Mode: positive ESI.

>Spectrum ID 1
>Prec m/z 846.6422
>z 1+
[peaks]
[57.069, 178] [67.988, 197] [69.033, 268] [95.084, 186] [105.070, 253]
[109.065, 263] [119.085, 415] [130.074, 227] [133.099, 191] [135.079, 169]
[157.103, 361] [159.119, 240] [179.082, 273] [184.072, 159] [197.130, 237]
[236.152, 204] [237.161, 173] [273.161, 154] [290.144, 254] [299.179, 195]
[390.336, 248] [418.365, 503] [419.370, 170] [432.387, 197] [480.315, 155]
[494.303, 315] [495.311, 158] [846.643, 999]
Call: Fragments with one fitting formula: 119.085 C9H11+, 109.065 C7H9O+, 105.070 C8H9+, 57.069 C4H9+. Retention 782 s.

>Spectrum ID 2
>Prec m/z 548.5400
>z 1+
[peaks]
[55.055, 263] [56.050, 587](C3H6N+) [57.070, 724](C4H9+) [58.065, 363](C3H8N+) [67.055, 999]
[71.085, 443](C5H11+) [79.053, 564](C6H7+) [81.068, 403] [82.065, 302](C5H8N+) [83.067, 319]
[93.070, 101](C7H9+) [95.083, 46] [96.080, 983](C6H10N+) [97.084, 291] [107.083, 73]
[109.101, 420](C8H13+) [119.083, 423] [130.074, 147] [160.121, 81] [186.089, 207]
[233.134, 451] [236.235, 700] [237.240, 60] [293.264, 180] [298.347, 397](C20H44N+)
[299.342, 77] [328.304, 164] [368.331, 225]
Call: Ion formula probably C36H70NO2+. A better scan would help confirm this. (p = 0.89). Retention 783 s.

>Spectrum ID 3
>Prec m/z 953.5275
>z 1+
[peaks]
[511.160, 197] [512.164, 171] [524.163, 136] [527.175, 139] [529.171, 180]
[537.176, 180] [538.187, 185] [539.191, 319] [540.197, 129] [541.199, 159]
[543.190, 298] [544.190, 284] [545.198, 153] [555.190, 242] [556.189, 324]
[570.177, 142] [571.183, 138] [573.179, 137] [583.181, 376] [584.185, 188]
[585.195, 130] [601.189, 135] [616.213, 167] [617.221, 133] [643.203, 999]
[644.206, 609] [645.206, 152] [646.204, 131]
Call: No confident match or formula. Retention 784 s.

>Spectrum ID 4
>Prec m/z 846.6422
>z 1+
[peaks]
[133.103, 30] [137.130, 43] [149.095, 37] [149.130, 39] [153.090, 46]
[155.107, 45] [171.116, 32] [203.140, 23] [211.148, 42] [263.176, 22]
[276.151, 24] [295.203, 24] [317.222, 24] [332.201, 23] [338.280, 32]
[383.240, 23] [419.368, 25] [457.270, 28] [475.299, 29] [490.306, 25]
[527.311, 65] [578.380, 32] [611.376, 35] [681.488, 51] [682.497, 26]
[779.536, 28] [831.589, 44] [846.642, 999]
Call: Fragments with one fitting formula: 171.116 C13H15+, 155.107 C9H15O2+. Retention 785 s.

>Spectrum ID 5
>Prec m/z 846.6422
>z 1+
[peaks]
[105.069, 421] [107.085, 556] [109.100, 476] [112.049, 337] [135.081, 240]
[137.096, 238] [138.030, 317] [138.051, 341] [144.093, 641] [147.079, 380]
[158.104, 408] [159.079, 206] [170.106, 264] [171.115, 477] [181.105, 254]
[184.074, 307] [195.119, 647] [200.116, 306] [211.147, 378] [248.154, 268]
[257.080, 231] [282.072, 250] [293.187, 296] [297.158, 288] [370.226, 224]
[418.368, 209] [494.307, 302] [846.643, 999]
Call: Fragments with one fitting formula: 138.030 C5H4N3O2+, 137.096 C9H13O+, 109.100 C8H13+, 107.085 C8H11+, 105.069 C8H9+. Retention 785 s.

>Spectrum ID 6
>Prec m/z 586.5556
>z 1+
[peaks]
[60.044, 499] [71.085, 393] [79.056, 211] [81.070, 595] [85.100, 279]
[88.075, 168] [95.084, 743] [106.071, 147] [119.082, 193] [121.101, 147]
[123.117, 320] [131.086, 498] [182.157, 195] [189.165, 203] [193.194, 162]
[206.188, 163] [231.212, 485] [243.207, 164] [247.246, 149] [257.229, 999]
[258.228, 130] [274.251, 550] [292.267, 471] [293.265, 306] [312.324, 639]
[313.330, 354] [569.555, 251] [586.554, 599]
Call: Ion formula probably C39H72NO2+. A better scan would help confirm this. Retention 787 s.

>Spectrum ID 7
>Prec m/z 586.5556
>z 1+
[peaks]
[56.049, 478] [57.071, 509] [60.045, 924] [72.044, 318] [81.069, 797](C6H9+)
[91.054, 506](C7H7+) [93.068, 281] [95.084, 426] [96.080, 622] [105.068, 496]
[107.085, 399](C8H11+) [109.101, 864](C8H13+) [119.073, 476] [119.085, 423](C9H11+) [121.084, 475]
[121.100, 242] [131.085, 249](C10H11+) [132.083, 239] [143.086, 388](C11H11+) [145.101, 475](C11H13+)
[159.118, 229] [188.149, 330] [244.206, 304](C17H26N+) [257.231, 459] [261.245, 402](C18H31N+•)
[274.251, 999] [312.326, 508](C20H42NO+) [359.974, 371]
Call: Ion formula probably C39H72NO2+. A better scan would help confirm this. (p = 0.81). Retention 787 s.

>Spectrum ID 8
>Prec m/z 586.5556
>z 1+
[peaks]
[55.055, 214](C4H7+) [60.044, 383](C2H6NO+) [67.054, 542](C5H7+) [79.054, 681](C6H7+) [80.050, 214](C5H6N+)
[81.071, 999](C6H9+) [82.072, 199] [85.100, 132] [88.075, 259] [95.067, 236]
[95.085, 318](C7H11+) [97.100, 132] [105.071, 290](C8H9+) [107.085, 296](C8H11+) [108.081, 153](C7H10N+)
[109.099, 303] [131.086, 364] [134.095, 165] [145.101, 585](C11H13+) [147.115, 217]
[149.131, 189] [159.116, 167] [160.118, 268] [161.131, 124] [162.125, 282]
[175.145, 219] [192.173, 239] [207.122, 125]
Call: Ion formula probably C39H72NO2+. (p = 0.87). Retention 787 s.

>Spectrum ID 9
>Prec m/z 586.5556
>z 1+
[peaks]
[55.055, 429](C4H7+) [56.020, 241] [57.070, 202](C4H9+) [60.044, 381] [69.070, 374](C5H9+)
[70.065, 616] [73.093, 200] [81.069, 999](C6H9+) [85.102, 252](C6H13+) [88.075, 217]
[95.084, 224] [97.083, 218] [97.101, 814](C7H13+) [105.072, 400] [109.100, 389]
[110.105, 201] [119.078, 196] [133.102, 282] [145.100, 208](C11H13+) [147.117, 245](C11H15+)
[149.130, 351] [175.149, 234](C13H19+) [191.179, 226](C14H23+) [215.176, 288] [258.228, 174]
[293.273, 186] [312.327, 505](C20H42NO+) [313.330, 296]
Call: Ion formula probably C39H72NO2+. A better scan would help confirm this. (p = 0.85). Retention 788 s.

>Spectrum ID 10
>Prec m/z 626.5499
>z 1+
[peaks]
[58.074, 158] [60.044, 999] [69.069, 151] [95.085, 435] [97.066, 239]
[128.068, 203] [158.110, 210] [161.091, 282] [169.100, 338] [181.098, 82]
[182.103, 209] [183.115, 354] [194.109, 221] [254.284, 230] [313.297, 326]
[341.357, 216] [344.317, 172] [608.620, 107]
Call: Fragments with one fitting formula: 97.066 C6H9O+, 95.085 C7H11+, 69.069 C5H9+, 60.044 C2H6NO+. Retention 788 s.

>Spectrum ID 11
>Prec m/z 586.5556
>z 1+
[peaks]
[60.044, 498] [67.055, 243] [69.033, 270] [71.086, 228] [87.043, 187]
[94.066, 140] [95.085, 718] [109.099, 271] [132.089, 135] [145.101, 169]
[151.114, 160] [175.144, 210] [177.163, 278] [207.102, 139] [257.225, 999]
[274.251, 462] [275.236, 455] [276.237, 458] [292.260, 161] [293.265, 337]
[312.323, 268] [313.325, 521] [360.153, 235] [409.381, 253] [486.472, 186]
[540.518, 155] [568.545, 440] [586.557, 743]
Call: Ion formula probably C39H72NO2+. Retention 790 s.

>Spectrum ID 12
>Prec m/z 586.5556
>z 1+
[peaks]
[55.054, 860](C4H7+) [57.069, 309] [60.046, 955] [67.055, 596](C5H7+) [71.049, 219](C4H7O+)
[71.086, 260](C5H11+) [81.069, 932](C6H9+) [82.064, 237] [85.101, 999](C6H13+) [95.084, 758]
[105.071, 653] [121.099, 448] [124.121, 239] [131.085, 899](C10H11+) [132.088, 462]
[133.101, 805](C10H13+) [135.114, 331] [147.117, 572](C11H15+) [149.134, 143] [160.121, 225]
[161.132, 238](C12H17+) [217.192, 233] [274.253, 332](C19H32N+) [275.264, 192] [312.329, 431]
[457.474, 164](C33H61+) [530.469, 240] [560.387, 265]
Call: Ion formula probably C39H72NO2+. (p = 0.60). Retention 790 s.

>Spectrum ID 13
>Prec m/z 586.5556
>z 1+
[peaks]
[55.054, 333](C4H7+) [60.044, 87] [67.055, 48](C5H7+) [69.068, 261] [79.055, 252]
[80.049, 138] [81.070, 999](C6H9+) [93.071, 139](C7H9+) [95.083, 186] [102.092, 197]
[105.069, 291](C8H9+) [107.084, 306] [108.082, 66] [112.075, 125] [131.086, 99](C10H11+)
[144.095, 80] [145.098, 208] [146.103, 87] [147.117, 166](C11H15+) [149.120, 208]
[160.119, 103] [162.128, 187](C11H16N+) [172.118, 67] [231.215, 194] [274.250, 61]
[275.258, 49] [312.326, 196](C20H42NO+) [512.039, 102]
Call: Ion formula probably C39H72NO2+. (p = 0.60). Retention 790 s.

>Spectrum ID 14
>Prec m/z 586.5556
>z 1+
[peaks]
[56.049, 122] [60.044, 720] [71.084, 88] [81.069, 161](C6H9+) [91.056, 92]
[109.104, 255] [123.107, 214] [131.085, 79](C10H11+) [156.136, 206] [159.116, 169](C12H15+)
[173.133, 363](C13H17+) [176.153, 110] [187.148, 88](C14H19+) [204.182, 118] [257.225, 999](C19H29+)
[258.228, 251] [274.251, 339] [275.251, 597] [292.266, 233] [293.260, 99]
[299.312, 108] [312.325, 523](C20H42NO+) [313.330, 85] [331.238, 81] [511.041, 93]
[568.540, 127] [569.547, 103] [586.563, 374]
Call: Ion formula probably C39H72NO2+. A better scan would help confirm this. (p = 0.81). Retention 791 s.

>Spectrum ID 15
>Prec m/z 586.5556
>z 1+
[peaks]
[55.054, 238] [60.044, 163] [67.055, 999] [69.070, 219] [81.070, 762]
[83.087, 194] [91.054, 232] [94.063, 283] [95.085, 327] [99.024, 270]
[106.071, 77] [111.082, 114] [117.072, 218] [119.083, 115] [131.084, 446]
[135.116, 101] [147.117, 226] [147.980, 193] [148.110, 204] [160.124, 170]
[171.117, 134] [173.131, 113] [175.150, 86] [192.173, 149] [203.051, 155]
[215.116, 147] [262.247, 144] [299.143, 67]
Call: Ion formula probably C39H72NO2+. A better scan would help confirm this. Retention 792 s.

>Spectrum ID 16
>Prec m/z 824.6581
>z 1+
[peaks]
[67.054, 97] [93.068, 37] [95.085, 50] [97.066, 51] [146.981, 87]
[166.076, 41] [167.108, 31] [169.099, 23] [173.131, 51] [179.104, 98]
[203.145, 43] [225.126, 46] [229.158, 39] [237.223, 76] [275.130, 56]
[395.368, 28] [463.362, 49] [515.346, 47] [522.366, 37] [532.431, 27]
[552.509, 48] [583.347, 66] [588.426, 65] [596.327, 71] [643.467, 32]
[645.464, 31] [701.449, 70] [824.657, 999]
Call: Fragments with one fitting formula: 95.085 C7H11+, 67.054 C5H7+. Retention 792 s.

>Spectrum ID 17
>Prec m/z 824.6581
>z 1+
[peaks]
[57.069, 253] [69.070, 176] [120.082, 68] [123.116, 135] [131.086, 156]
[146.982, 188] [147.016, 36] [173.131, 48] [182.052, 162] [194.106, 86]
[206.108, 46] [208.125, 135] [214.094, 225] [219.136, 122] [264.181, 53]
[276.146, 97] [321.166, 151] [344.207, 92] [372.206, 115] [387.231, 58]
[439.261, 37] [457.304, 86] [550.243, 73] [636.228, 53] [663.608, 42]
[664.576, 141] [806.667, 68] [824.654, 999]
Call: Fragments with one fitting formula: 131.086 C10H11+, 123.116 C9H15+, 69.070 C5H9+. Retention 792 s.

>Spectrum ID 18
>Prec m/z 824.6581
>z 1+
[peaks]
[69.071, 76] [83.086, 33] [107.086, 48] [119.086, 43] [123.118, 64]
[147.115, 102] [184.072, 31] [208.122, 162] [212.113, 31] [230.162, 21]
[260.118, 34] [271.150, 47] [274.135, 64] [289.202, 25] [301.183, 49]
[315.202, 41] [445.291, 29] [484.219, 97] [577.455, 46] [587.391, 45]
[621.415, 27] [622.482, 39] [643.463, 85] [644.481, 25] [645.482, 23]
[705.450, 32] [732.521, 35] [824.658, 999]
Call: Fragments with one fitting formula: 119.086 C9H11+, 107.086 C8H11+, 83.086 C6H11+, 69.071 C5H9+. Retention 793 s.

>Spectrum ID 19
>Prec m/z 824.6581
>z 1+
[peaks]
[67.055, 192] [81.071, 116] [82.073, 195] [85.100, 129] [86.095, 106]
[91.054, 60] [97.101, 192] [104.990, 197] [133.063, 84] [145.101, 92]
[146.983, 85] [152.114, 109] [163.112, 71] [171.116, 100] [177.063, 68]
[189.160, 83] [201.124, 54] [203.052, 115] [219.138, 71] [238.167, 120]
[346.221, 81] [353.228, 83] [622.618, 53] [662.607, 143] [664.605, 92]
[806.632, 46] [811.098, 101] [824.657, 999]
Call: Precursor loses C6H10O5 to 662.607. Fragments with one fitting formula: 145.101 C11H13+, 97.101 C7H13+, 91.054 C7H7+, 67.055 C5H7+. Often a marker: 91.054 (benzyl or tropylium); isomers are possible. Retention 793 s.

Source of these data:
Species: Tunicata
Instrument: 6545 Q-TOF LC/MS
Preparation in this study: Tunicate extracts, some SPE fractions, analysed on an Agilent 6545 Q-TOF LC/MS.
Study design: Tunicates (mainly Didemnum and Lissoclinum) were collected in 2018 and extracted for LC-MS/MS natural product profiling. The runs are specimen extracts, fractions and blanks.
Method: Agilent 6545 Q-TOF LC/MS
Material: tunicate
Dataset: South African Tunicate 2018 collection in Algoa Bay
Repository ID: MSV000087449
